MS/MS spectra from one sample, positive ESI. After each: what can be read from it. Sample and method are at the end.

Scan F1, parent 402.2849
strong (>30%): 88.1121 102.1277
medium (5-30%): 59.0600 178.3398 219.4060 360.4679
Ion formula probably C21H40NO6+. This scan alone may not settle the call. The spectrum may be mixed. RT = 17.7 min Collision energy 30.
Peaks: 88.1121 C5H14N+; 102.1277 C6H16N+

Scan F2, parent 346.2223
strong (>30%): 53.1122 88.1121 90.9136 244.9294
Ion formula probably C17H32NO6+. This scan alone may not settle the call. Much of the strong signal is not assigned to this ion. RT = 17.7 min Collision energy 30.

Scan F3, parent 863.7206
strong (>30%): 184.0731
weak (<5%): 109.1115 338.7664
Ion C48H100N2O8P+, likely [M+NH4]+ of C48H96NO8P; structure open. Likely class: Glycerophospholipids. RT = 17.7 min Collision energy 30.
Peaks: 184.0731 C5H15NO4P+

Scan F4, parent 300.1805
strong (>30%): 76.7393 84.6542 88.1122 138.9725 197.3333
Ion formula probably C15H26NO5+. This scan alone may not settle the call. Much of the strong signal is not assigned to this ion. RT = 17.7 min Collision energy 30.

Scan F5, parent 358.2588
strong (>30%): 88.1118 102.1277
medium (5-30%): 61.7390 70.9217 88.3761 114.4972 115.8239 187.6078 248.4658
Ion formula probably C19H36NO5+. Much of the strong signal is not assigned to this ion. The spectrum may be mixed. RT = 17.7 min Collision energy 30.

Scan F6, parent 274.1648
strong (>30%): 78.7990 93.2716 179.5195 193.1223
Ion formula probably C13H24NO5+. This scan alone may not settle the call. The spectrum may be mixed. RT = 17.7 min Collision energy 30.

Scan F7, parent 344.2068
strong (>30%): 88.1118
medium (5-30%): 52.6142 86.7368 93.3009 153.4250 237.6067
Ion formula probably C17H30NO6+. Another ion of the same compound would help confirm this. The spectrum may be mixed. RT = 17.7 min Collision energy 30.
Peaks: 88.1118 C5H14N+

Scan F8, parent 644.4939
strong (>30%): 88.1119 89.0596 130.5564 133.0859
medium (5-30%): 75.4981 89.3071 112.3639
Ion formula probably C32H70NO11+. RT = 17.7 min Collision energy 30.
Peaks: 89.0596 C4H9O2+; 133.0859 C6H13O3+

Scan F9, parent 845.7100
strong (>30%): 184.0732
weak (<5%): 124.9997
Ion formula probably C48H98N2O7P+. RT = 17.7 min Collision energy 30.
Peaks: 184.0732 C5H15NO4P+

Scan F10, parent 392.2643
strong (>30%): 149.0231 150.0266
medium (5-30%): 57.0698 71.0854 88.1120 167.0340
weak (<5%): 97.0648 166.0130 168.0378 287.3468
Ion formula probably C19H38NO7+. Another ion of the same compound would help confirm this. The spectrum may be mixed. RT = 17.7 min Collision energy 30.
Peaks: 57.0698 C4H9+; 71.0854 C5H11+; 88.1120 C5H14N+; 149.0231 C8H5O3+; 167.0340 C8H7O4+

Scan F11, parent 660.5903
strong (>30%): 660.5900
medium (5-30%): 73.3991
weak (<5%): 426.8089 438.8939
Composition C40H79NNaO4+; not identified further. Another ion of the same compound would help confirm this. RT = 17.8 min Collision energy 30.

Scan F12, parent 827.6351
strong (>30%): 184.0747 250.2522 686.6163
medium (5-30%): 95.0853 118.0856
Composition C47H89NO8P+; not identified further. Likely class: Glycerophospholipids. What was isolated is the M+1 isotope of that ion. RT = 17.8 min Collision energy 30.

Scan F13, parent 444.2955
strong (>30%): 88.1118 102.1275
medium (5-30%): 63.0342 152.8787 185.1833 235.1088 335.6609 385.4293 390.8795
Formula candidates: C23H42NO7+, score 0.20. Low-mass fragments fit 102.1275 C6H16N+, 88.1118 C5H14N+. The spectrum may be mixed. RT = 17.8 min Collision energy 30.

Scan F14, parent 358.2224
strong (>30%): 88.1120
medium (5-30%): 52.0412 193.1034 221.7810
Ion formula probably C18H32NO6+. Another ion of the same compound would help confirm this. The spectrum may be mixed. RT = 17.8 min Collision energy 30.
Peaks: 88.1120 C5H14N+

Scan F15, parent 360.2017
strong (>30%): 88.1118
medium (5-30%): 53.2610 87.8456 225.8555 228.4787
Composition C17H30NO7+; not identified further. Another ion of the same compound would help confirm this. The spectrum may be mixed. RT = 17.8 min Collision energy 30.
Peaks: 88.1118 C5H14N+

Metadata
Source: Caenorhabditis elegans
Instrument: Thermo Orbitrap ID-X Tribrid
Time: day 1 adult
Genotype: osm-8(dr170) mutant
Method: positive mode lipidomics, C18
Medium: NGM plates with OP50, 51 mM NaCl
Material: whole worms (day 1 adults)
Sample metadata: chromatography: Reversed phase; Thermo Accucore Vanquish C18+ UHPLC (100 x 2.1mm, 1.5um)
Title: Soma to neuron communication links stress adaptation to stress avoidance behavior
